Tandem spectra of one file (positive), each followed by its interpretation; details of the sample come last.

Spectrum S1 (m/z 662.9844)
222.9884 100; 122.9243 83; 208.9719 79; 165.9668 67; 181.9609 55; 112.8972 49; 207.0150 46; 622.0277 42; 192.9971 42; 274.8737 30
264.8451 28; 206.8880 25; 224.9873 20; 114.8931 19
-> Likely inorganic or metal-containing ion. Estimated probability 0.65. Elutes at 13 s.

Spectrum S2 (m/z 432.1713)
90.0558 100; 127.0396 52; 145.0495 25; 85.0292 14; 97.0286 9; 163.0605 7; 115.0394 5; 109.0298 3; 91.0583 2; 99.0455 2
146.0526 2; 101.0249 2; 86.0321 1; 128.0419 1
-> Fragments with one fitting formula: 163.0605 C6H11O5+, 127.0396 C6H7O3+, 97.0286 C5H5O2+, 85.0292 C4H5O2+. Elutes at 16 s.

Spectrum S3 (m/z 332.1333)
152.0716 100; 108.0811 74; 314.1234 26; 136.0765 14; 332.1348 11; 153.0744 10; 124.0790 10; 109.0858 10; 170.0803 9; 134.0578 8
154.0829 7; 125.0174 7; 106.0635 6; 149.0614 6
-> Tentatively Pyridoxine + O-Hex, Cc1ncc(COC2OC(CO)C(O)C(O)C2O)c(CO)c1O or a related isomer (C14H21NO8, [M+H]+). Estimated probability 0.67. Elutes at 28 s.
Ranked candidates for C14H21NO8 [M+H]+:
24% Pyridoxine + O-Hex, Cc1ncc(COC2OC(CO)C(O)C(O)C2O)c(CO)c1O
6% Cc1ncc(COCC2OC(O)C(O)C(O)C2O)c(CO)c1O
4% Cc1ncc(COC2(CO)OC(CO)C(O)C2O)c(CO)c1O
66% not listed
Fragment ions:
108.0811 C7H10N+
136.0765 C8H10NO+
152.0716 C8H10NO2+
314.1234 C14H20NO7+
332.1348 precursor

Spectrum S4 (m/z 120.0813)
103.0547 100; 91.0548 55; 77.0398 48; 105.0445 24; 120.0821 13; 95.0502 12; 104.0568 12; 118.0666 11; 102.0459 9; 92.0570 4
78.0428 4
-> Ion formula probably C8H10N+. A better scan would help confirm this. Estimated probability 0.89. Elutes at 46 s.
Fragment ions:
77.0398 C6H5+
91.0548 C7H7+
103.0547 C8H7+
120.0821 precursor

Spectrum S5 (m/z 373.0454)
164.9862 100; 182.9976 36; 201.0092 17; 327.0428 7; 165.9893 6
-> Ranked ion formulas (unconfirmed): C12H13N4O8S+, score 0.54. Top candidate: [M+H]+ of C12H12N4O8S. Assuming C12H13N4O8S+: main product ions: 201.0092 C5H5N4O3S+, 182.9976 C5H3N4O2S+. Elutes at 70 s.

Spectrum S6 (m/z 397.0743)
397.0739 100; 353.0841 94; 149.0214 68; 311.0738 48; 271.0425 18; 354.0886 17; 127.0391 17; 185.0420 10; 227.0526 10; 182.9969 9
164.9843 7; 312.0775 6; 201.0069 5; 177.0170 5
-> Ion C15H18NaO11+, likely [M+Na]+ of C15H18O11; structure open. Estimated probability 0.96. Elutes at 191 s.
Ranked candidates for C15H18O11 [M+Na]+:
17% Cc1occc(=O)c1OC1OC(COC(=O)CC(=O)O)C(O)C(O)C1O (in silico)
3% Cc1cc(OC2OC(COC(=O)CC(=O)O)C(O)C(O)C2O)cc(=O)o1 (in silico)
80% not listed
Fragment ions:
127.0391 C6H7O3+
149.0214 C6H6NaO3+
177.0170 C7H6NaO4+
185.0420 C6H10NaO5+
227.0526 C8H12NaO6+
271.0425 C9H12NaO8+
311.0738 C12H16NaO8+
397.0739 precursor

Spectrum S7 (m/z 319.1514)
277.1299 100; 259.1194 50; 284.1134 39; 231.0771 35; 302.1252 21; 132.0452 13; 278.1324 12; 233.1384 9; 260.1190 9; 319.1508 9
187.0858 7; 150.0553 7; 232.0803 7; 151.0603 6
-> Ion formula probably C14H19N6O3+. A better scan would help confirm this. Estimated probability 0.75. Elutes at 194 s.
Fragment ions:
132.0452 C8H6NO+
150.0553 C8H8NO2+
231.0771 C12H11N2O3+
259.1194 C13H15N4O2+
277.1299 C13H17N4O3+
302.1252 C14H16N5O3+
319.1508 precursor

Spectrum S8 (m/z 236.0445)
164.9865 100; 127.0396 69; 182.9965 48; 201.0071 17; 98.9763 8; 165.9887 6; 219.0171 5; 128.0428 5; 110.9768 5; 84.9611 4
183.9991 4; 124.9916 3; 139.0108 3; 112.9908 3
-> Precursor loses H2O + NH3 to 201.0071. Fragments with one fitting formula: 127.0396 C6H7O3+. Elutes at 206 s.

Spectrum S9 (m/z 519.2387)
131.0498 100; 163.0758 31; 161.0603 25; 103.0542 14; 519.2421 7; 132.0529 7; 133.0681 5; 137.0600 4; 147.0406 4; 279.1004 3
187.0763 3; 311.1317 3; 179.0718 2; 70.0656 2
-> Fragments with one fitting formula: 103.0542 C8H7+. Elutes at 214 s.

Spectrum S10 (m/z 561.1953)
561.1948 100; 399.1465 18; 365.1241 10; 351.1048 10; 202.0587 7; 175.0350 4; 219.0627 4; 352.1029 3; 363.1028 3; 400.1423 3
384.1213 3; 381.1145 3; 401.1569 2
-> Ion C26H34NaO12+, likely [M+Na]+ of C26H34O12; structure open. Elutes at 215 s.

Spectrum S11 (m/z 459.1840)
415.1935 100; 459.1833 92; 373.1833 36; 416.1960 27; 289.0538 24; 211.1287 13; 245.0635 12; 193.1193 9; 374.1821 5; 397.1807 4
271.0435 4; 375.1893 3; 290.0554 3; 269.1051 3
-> Precursor loses C3H2O3 to 373.1833. Elutes at 220 s.

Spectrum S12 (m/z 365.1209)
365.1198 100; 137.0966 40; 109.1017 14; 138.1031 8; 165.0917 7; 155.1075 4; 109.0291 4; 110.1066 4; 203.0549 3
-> Ranked ion formulas (unconfirmed): C14H17N6O6+, score 0.49. Fragments with one fitting formula: 165.0917 C10H13O2+, 155.1075 C9H15O2+, 138.1031 C7H12N3+, 137.0966 C9H13O+, 109.1017 C8H13+, 109.0291 C6H5O2+. Elutes at 223 s.

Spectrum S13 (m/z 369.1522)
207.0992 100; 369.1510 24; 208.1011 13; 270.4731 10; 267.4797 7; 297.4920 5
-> Composition C16H26NaO8+; not identified further. Estimated probability 0.97. Elutes at 232 s.
Fragment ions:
207.0992 C10H16NaO3+
369.1510 precursor

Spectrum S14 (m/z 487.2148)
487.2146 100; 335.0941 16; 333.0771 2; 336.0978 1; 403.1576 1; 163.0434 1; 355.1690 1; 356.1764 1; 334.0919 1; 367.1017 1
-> Ion formula probably C21H36NaO11+. A better scan would help confirm this. Elutes at 233 s.

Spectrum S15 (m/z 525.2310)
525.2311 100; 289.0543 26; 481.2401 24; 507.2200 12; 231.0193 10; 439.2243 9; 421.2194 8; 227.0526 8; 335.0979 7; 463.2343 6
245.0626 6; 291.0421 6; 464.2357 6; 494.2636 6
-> Composition C24H38NaO11+; not identified further. Elutes at 271 s.

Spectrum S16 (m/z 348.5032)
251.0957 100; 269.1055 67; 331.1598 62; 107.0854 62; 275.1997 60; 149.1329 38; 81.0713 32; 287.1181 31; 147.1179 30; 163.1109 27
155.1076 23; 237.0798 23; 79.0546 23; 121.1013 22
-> Fragments with one fitting formula: 147.1179 C11H15+, 121.1013 C9H13+, 107.0854 C8H11+, 79.0546 C6H7+. Elutes at 307 s.

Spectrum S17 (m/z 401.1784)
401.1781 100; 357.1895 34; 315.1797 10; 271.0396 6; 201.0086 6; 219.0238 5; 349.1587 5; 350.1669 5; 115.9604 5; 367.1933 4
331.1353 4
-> Precursor loses CO2 to 357.1895, C3H2O3 to 315.1797. Elutes at 310 s.

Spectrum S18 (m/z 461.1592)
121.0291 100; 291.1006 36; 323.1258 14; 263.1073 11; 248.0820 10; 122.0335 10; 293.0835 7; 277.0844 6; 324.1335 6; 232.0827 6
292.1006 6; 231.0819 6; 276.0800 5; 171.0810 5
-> Ranked ion formulas (unconfirmed): C21H26N4O6P+, score 0.17. Elutes at 316 s.

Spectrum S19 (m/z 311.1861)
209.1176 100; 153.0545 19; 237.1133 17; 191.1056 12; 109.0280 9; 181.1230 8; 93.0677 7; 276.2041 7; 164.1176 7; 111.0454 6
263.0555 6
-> Ion C17H27O5+, likely [M+H]+ of C17H26O5; structure open. Estimated probability 0.88. Elutes at 365 s.
Fragment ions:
109.0280 C6H5O2+
111.0454 C6H7O2+
153.0545 C8H9O3+
181.1230 C11H17O2+
209.1176 C12H17O3+
237.1133 C13H17O4+

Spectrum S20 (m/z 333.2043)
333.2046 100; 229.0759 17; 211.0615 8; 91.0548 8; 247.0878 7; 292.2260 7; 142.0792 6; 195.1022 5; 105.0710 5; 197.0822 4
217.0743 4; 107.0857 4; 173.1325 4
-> Fragments with one fitting formula: 173.1325 C13H17+, 107.0857 C8H11+, 91.0548 C7H7+. Elutes at 372 s.

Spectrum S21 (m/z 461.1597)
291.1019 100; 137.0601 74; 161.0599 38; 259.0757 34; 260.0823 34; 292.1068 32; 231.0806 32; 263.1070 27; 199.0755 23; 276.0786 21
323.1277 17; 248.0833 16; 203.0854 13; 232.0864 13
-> Ion C27H25O7+, likely [M+H]+ of C27H24O7; structure open. Estimated probability 0.76. Elutes at 387 s.
Fragment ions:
137.0601 C8H9O2+
161.0599 C10H9O2+
199.0755 C13H11O2+
203.0854 C16H11+
231.0806 C17H11O+
248.0833 C17H12O2+•
259.0757 C18H11O2+
263.1070 C18H15O2+
276.0786 C18H12O3+•
291.1019 C19H15O3+

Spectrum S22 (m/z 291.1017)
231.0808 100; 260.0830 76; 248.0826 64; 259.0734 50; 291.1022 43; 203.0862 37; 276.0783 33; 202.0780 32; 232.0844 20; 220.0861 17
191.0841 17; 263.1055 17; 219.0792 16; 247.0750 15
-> Precursor loses C2H4O2 to 231.0808. Elutes at 387 s.

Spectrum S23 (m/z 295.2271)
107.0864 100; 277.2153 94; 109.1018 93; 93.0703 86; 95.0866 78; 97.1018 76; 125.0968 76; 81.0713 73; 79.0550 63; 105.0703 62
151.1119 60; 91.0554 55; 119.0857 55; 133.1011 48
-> Tentatively the lipid FA 18:3;O (C18H30O3, [M+H]+). Estimated probability 0.53. Elutes at 389 s.
Fragment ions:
79.0550 C6H7+
91.0554 C7H7+
93.0703 C7H9+
95.0866 C7H11+
97.1018 C7H13+
105.0703 C8H9+
107.0864 C8H11+
109.1018 C8H13+
119.0857 C9H11+
125.0968 C8H13O+
133.1011 C10H13+
151.1119 C10H15O+

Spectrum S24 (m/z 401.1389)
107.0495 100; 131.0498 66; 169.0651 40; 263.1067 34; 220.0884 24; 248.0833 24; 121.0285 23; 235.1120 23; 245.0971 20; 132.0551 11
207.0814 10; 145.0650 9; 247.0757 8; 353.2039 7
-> Ion formula probably C25H21O5+. Estimated probability 0.69. Elutes at 390 s.
Fragment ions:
107.0495 C7H7O+
121.0285 C7H5O2+
131.0498 C9H7O+
145.0650 C10H9O+
169.0651 C12H9O+
207.0814 C15H11O+
220.0884 C16H12O+•
235.1120 C17H15O+
245.0971 C18H13O+
247.0757 C17H11O2+
248.0833 C17H12O2+•
263.1067 C18H15O2+

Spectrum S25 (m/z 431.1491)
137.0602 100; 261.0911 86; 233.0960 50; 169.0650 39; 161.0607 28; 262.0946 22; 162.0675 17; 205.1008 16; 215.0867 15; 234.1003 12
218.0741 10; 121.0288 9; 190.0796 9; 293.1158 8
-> Ion C26H23O6+, likely [M+H]+ of C26H22O6; structure open. Estimated probability 0.80. Elutes at 393 s.
Ranked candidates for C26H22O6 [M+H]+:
13% C=C1c2cc(C=CCOC(=O)c3ccc(O)cc3)ccc2OC1c1ccc(O)c(OC)c1 (in silico)
87% not listed
Fragment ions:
121.0288 C7H5O2+
137.0602 C8H9O2+
161.0607 C10H9O2+
162.0675 C10H10O2+•
169.0650 C12H9O+
215.0867 C17H11+
218.0741 C16H10O+•
233.0960 C17H13O+
261.0911 C18H13O2+

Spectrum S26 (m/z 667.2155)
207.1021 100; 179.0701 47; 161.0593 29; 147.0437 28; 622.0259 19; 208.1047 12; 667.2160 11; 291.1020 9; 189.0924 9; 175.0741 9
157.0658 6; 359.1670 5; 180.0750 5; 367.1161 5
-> Ion C36H36NaO11+, likely [M+Na]+ of C36H36O11; structure open. Estimated probability 0.80. Elutes at 400 s.
Ranked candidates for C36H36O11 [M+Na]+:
45% Quiquesetinerviusin c, CCOC(c1ccc(O)c(OC)c1)C(COC(=O)c1ccc(O)cc1)Oc1ccc(C=CCOC(=O)c2ccc(O)cc2)cc1OC
55% not listed
Fragment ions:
147.0437 C9H7O2+
157.0658 C11H9O+
161.0593 C10H9O2+
175.0741 C9H12NaO2+
179.0701 C10H11O3+
189.0924 C12H13O2+
207.1021 C12H15O3+
291.1020 C19H15O3+
367.1161 C19H20NaO6+
667.2160 precursor

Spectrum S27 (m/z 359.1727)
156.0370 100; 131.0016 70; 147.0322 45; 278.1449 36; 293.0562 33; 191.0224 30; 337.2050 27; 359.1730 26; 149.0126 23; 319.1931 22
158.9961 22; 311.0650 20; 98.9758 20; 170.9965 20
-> Unknown. Elutes at 402 s.

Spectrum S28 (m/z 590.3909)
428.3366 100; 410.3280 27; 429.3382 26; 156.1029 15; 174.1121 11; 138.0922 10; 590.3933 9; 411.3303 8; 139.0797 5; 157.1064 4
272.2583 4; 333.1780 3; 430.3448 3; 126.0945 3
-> Ion formula probably C30H56NO10+. Elutes at 410 s.

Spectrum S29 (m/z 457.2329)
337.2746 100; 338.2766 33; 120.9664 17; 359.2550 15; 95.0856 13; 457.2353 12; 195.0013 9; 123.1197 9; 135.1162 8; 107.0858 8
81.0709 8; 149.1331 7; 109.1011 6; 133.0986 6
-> Composition C21H39NaO7P+; not identified further. A better scan would help confirm this. Elutes at 432 s.

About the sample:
Source given for the study: food metagenome
Acquired on: maXis
Preparation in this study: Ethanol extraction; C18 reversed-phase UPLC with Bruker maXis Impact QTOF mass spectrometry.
Extract: ethanol
Method: C18 RP-UPLC, Bruker maXis Impact QTOF
Material: food
Title: ONR - Human Diet - QTOF
